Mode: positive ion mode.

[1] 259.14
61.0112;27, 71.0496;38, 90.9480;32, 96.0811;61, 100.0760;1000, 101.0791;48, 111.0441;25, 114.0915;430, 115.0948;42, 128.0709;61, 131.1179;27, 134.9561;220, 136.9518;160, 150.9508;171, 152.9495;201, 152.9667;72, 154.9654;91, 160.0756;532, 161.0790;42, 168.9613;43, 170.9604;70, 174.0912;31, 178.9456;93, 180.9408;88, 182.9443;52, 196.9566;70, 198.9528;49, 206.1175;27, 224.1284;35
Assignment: By mass alone: 128.0709 C6H10NO2+, 114.0915 C6H12NO+, 100.0760 C5H10NO+, 96.0811 C6H10N+. Observed at 57 s.

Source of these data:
Organism or sample type: Euphorbiaceae
Instrument: Q-Exactive Plus
Preparation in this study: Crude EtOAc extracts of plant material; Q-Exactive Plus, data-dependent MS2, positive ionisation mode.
Method: Q-Exactive Plus, ddMS2, positive mode
Extract: ethyl acetate
Setting: New Caledonia
Material: plant crude extract
Dataset: New Caledonian Euphorbiaceae part1
